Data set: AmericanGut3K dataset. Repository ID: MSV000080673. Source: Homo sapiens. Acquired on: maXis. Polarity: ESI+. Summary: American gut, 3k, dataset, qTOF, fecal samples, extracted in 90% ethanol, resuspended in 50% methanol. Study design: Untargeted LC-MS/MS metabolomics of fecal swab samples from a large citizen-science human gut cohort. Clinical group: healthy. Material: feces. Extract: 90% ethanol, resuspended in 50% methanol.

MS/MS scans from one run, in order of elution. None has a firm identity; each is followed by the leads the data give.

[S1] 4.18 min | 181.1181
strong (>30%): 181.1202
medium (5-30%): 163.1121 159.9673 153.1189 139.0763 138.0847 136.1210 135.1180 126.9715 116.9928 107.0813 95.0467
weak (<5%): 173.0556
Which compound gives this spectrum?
Fragments with one fitting formula: 107.0813 C3H11N2O2+.

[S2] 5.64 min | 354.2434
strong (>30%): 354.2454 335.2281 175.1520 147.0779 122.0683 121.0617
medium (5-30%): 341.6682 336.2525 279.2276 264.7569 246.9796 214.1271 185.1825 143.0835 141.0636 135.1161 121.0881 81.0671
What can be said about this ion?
Best ion formula, uncertain: C23H32NO2+.

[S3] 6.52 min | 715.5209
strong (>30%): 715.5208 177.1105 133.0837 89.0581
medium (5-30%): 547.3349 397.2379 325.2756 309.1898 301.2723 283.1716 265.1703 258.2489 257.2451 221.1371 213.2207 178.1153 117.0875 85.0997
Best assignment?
Best ion formula, uncertain: C36H75O13+. This scan alone may not settle the call.

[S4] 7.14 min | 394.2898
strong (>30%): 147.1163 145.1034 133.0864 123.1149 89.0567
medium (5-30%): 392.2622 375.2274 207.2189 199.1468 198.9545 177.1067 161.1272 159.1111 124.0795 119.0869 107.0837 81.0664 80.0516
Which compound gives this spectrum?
Fragments with one fitting formula: 147.1163 C11H15+, 133.0864 C6H13O3+. Possible markers: 133.0864 (polyethylene glycol unit).

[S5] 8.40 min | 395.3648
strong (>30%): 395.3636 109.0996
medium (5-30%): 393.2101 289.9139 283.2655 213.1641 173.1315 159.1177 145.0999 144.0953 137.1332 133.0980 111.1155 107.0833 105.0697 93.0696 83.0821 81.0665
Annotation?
The ion is C29H47+. This scan alone may not settle the call.

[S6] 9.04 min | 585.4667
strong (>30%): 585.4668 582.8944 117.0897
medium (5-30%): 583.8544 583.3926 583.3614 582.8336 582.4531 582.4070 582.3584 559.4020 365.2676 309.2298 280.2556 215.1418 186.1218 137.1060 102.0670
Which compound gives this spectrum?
No annotation.
